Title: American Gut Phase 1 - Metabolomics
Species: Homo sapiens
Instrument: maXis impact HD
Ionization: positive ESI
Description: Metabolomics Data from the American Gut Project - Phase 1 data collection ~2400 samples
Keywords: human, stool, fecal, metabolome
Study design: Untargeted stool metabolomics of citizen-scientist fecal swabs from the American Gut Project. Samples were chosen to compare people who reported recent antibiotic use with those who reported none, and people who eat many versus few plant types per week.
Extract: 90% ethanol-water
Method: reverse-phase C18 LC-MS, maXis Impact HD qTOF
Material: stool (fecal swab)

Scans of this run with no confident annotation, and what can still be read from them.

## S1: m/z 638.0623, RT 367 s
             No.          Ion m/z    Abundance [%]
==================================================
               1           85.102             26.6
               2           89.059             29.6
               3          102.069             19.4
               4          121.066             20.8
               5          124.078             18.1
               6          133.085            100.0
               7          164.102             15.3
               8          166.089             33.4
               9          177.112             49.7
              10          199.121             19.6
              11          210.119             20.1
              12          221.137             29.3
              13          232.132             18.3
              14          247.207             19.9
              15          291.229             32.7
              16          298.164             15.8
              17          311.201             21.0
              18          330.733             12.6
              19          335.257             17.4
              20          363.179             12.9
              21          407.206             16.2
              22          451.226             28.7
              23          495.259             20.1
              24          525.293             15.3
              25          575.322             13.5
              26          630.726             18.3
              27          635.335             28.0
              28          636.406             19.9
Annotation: Low-mass fragments fit 89.059 C4H9O2+, 85.102 C6H13+. Often a marker: 89.059 (polyethylene glycol unit); isomers are possible.

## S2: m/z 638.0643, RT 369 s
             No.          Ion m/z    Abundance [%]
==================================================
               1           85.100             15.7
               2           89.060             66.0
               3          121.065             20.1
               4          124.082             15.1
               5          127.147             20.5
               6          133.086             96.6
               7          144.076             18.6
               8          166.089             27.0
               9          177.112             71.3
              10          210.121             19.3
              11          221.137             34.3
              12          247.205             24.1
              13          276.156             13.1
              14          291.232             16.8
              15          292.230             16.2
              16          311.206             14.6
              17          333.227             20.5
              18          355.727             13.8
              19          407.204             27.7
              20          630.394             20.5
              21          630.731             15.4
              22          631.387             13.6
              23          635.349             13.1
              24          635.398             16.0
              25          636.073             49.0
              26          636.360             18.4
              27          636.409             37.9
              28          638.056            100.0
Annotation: Low-mass fragments fit 144.076 C5H10N3O2+, 133.086 C6H13O3+, 89.060 C4H9O2+. Often a marker: 133.086 (polyethylene glycol unit), 89.060 (polyethylene glycol unit); isomers are possible.

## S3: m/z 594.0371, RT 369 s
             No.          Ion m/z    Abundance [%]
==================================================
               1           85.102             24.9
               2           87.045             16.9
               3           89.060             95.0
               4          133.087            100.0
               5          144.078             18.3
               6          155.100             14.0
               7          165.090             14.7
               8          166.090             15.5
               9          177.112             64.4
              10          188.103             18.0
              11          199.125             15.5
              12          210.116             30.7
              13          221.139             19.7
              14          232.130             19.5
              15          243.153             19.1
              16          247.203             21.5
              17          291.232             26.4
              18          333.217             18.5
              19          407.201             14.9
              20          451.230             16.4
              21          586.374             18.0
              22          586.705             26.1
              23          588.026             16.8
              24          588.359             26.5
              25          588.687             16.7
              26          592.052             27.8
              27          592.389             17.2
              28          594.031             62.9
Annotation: Low-mass fragments fit 133.087 C6H13O3+, 89.060 C4H9O2+. Often a marker: 133.087 (polyethylene glycol unit), 89.060 (polyethylene glycol unit); isomers are possible.

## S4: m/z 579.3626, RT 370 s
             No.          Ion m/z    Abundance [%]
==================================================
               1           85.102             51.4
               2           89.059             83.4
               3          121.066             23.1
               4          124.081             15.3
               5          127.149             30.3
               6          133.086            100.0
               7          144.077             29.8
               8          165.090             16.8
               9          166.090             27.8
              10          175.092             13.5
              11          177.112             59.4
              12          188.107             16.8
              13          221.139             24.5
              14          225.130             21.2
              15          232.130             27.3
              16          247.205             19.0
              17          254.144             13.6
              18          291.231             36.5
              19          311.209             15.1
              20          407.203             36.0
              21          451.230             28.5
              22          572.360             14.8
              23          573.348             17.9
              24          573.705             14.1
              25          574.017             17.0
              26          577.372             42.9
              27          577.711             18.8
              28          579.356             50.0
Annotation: Low-mass fragments fit 133.086 C6H13O3+, 89.059 C4H9O2+. Often a marker: 133.086 (polyethylene glycol unit), 89.059 (polyethylene glycol unit); isomers are possible.

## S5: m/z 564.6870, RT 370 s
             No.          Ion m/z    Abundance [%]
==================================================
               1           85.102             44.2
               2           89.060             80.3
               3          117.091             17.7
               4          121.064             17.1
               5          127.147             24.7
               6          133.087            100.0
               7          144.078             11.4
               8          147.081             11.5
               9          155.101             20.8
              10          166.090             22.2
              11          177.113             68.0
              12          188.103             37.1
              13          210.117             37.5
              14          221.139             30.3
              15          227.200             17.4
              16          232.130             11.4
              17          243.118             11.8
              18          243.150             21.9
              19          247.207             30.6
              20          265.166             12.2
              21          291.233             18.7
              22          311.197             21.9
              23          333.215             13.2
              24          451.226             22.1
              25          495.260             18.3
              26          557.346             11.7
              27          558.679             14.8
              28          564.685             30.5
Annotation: Low-mass fragments fit 127.147 C9H19+, 89.060 C4H9O2+. Often a marker: 89.060 (polyethylene glycol unit); isomers are possible.

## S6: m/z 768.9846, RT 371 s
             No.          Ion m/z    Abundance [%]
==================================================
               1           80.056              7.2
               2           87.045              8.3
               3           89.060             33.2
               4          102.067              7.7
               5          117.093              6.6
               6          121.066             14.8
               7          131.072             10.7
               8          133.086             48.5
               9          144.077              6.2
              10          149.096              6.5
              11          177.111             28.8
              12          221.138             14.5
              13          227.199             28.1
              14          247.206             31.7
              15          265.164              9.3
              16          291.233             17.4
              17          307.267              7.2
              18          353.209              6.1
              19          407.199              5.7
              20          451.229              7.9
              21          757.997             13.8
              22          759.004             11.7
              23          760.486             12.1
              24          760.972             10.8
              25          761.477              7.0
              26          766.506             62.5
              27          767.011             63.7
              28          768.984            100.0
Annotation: Low-mass fragments fit 89.060 C4H9O2+, 87.045 C4H7O2+. Often a marker: 89.060 (polyethylene glycol unit); isomers are possible.

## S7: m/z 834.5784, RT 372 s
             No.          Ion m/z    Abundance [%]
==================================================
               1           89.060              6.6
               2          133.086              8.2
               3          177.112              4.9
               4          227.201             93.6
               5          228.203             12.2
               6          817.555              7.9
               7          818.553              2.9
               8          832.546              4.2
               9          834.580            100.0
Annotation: [M+NH4]+ of C40H80O16; probably CCCCCCCCCCCC(=O)OCCOCCOCCOCCOCCOCCOCCOCCOCCOCCOCCOCCOCCOCCO or a near isomer. Class: Fatty Acyls. Estimated probability 0.76.
Structure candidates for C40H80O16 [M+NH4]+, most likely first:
- CCCCCCCCCCCC(=O)OCCOCCOCCOCCOCCOCCOCCOCCOCCOCCOCCOCCOCCOCCO, p=0.76
- none of these, p=0.24

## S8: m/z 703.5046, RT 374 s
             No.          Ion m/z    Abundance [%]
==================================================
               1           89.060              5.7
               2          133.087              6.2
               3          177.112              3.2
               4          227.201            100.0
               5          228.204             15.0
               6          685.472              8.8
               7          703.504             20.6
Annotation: Tentative composition C34H72NO13+. The selected precursor is its M+1 isotope peak. Estimated probability 0.73.

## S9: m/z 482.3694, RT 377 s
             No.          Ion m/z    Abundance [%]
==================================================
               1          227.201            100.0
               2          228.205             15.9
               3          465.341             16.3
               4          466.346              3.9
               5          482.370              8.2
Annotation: Losses from the precursor: NH3 to 465.341. [M+NH4]+ of C24H48O8; probably CCCCCCCCCCCC(=O)OCCOCCOCCOCCOCCOCCO or a near isomer. Class: Fatty Acyls. Estimated probability 0.77.
Structure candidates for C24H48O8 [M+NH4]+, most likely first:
- CCCCCCCCCCCC(=O)OCCOCCOCCOCCOCCOCCO, p=0.77
- none of these, p=0.23

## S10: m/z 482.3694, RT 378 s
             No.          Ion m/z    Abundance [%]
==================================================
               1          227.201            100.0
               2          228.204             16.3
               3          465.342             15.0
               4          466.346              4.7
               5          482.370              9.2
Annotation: Losses from the precursor: NH3 to 465.342. [M+NH4]+ of C24H48O8; probably CCCCCCCCCCCC(=O)OCCOCCOCCOCCOCCOCCO or a near isomer. Class: Fatty Acyls. Estimated probability 0.77.
Structure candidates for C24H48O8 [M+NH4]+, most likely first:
- CCCCCCCCCCCC(=O)OCCOCCOCCOCCOCCOCCO, p=0.77
- none of these, p=0.23

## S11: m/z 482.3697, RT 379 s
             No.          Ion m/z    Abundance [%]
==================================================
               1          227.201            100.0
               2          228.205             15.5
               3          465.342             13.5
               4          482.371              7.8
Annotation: Losses from the precursor: NH3 to 465.342. [M+NH4]+ of C24H48O8; probably CCCCCCCCCCCC(=O)OCCOCCOCCOCCOCCOCCO or a near isomer. Class: Fatty Acyls. Estimated probability 0.77.
Structure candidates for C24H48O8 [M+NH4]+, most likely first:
- CCCCCCCCCCCC(=O)OCCOCCOCCOCCOCCOCCO, p=0.77
- none of these, p=0.23

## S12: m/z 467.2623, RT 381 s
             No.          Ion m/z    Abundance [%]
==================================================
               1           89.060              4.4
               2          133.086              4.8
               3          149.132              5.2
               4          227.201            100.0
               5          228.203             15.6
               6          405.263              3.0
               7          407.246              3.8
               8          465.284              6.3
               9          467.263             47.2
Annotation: C23H40NaO8+; most likely C23H40O8 as [M+Na]+. No structure assigned. Estimated probability 0.85.

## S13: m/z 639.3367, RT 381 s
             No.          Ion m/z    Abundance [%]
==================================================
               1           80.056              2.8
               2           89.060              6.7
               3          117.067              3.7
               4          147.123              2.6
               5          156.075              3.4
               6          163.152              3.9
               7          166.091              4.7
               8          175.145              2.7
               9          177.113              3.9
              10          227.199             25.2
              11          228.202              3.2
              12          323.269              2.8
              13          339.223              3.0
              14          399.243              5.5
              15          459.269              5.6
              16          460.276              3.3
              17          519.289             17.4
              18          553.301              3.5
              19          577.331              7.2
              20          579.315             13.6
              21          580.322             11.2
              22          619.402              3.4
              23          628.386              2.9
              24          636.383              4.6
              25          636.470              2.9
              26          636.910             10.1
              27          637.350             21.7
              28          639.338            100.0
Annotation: Losses from the precursor: C2H4O2 to 579.315. Tentative composition C31H52NaO12+. A better scan would help confirm this. Estimated probability 0.77.

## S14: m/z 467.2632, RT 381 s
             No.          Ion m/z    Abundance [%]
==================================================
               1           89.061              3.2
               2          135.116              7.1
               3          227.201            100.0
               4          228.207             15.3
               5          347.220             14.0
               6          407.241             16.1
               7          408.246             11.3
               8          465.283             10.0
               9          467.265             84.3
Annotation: Losses from the precursor: C2H4O2 to 407.241. Low-mass fragments fit 135.116 C10H15+.

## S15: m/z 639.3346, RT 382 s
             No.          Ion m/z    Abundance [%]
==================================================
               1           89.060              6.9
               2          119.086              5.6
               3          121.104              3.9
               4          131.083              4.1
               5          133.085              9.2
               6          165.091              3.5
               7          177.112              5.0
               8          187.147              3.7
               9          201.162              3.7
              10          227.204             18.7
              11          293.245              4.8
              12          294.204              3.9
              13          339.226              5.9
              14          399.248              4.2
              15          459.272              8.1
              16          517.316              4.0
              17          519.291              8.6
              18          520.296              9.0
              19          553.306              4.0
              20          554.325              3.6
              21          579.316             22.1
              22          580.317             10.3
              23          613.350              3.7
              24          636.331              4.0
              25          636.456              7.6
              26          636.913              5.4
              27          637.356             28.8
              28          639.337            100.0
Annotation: Losses from the precursor: C6H12O6 to 459.272. Tentative composition C31H52NaO12+.

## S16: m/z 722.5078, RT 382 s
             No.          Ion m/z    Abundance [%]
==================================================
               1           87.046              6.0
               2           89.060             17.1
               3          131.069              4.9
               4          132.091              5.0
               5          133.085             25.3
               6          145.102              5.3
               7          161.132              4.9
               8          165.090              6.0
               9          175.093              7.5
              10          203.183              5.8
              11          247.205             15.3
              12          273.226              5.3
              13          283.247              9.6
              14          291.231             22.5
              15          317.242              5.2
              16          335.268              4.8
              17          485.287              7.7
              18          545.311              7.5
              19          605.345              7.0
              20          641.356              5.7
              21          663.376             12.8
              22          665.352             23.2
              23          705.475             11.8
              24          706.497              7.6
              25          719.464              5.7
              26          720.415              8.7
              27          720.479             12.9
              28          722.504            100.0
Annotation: The ion is C37H72NO12+. A better scan would help confirm this.

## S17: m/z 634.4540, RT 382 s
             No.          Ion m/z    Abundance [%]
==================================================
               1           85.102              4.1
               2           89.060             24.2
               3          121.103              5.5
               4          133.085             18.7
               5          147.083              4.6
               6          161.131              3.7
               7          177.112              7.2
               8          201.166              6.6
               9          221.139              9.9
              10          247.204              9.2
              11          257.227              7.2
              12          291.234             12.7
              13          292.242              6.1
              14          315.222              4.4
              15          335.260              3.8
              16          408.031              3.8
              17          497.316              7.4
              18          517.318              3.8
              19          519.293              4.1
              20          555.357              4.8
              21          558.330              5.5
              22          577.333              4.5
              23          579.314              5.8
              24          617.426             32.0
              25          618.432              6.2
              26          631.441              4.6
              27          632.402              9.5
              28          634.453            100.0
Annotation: Losses from the precursor: NH3 to 617.426. Tentative composition C33H64NO10+. Class: Phenol ethers. Estimated probability 0.90.

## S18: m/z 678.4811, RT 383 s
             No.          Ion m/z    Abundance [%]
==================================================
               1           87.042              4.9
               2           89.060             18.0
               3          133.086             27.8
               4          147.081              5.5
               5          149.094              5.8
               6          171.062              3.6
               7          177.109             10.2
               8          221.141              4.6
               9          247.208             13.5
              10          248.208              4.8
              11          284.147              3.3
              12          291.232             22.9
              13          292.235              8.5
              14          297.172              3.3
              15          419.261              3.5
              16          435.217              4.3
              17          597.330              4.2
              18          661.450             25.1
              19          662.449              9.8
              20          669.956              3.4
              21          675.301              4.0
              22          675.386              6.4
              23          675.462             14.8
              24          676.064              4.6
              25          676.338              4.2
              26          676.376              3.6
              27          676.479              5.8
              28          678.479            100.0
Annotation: The ion is C35H68NO11+. A better scan would help confirm this.

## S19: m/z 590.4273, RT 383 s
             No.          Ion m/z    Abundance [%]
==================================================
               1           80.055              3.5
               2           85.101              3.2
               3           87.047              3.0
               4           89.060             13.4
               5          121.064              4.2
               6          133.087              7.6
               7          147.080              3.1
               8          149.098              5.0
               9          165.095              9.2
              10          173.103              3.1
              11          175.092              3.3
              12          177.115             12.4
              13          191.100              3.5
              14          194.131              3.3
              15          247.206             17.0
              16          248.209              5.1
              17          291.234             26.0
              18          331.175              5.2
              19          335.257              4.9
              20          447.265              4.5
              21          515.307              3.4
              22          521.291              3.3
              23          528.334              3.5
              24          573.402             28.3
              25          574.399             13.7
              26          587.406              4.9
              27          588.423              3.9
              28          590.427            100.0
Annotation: Losses from the precursor: NH3 to 573.402. The ion is C31H60NO9+.
